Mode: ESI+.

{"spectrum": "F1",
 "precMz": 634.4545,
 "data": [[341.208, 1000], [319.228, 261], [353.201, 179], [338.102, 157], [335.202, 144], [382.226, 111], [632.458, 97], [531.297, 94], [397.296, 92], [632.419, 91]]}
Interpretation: Unknown. RT 7.4 min.

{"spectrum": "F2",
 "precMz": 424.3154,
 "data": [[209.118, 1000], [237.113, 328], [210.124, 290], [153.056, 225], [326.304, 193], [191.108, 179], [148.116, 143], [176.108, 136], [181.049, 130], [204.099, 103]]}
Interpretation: Ion formula probably C25H43O5+. The selected precursor is its M+1 isotope peak. RT 9.0 min.

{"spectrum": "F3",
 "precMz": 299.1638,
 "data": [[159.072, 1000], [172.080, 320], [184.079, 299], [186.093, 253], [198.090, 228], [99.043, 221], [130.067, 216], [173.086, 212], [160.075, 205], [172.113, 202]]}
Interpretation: Unknown. RT 7.1 min.

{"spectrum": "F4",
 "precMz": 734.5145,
 "data": [[184.076, 1000, "C12H10NO+"], [734.519, 378, "C42H73NO7P+ precursor"], [591.523, 137], [376.178, 133], [731.564, 125], [185.077, 124], [186.082, 122], [597.497, 103], [117.092, 99, "C6H13O2+"], [577.388, 96]]}
Interpretation: Ion C42H73NO7P+, likely [M+H]+ of C42H72NO7P; structure open. RT 10.7 min.

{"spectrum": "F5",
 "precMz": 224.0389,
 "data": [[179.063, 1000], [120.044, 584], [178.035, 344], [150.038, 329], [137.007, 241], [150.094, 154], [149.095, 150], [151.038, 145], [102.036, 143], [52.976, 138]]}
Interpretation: Ion formula probably C10H10NO3S+. This spectrum alone may not be enough to confirm it. Some main peaks are unassigned, so the spectrum may be mixed. RT 4.5 min.

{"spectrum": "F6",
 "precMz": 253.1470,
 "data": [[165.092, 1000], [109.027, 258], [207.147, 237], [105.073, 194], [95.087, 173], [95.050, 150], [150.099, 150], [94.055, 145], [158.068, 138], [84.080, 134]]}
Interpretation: Fragments with one fitting formula: 84.080 C5H10N+. RT 5.7 min.

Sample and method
Organism listed for the study: Homo sapiens
Instrument: maXis
Preparation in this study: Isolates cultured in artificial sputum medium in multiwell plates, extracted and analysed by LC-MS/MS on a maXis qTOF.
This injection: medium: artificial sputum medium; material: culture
Title: CF Strains ASM Media
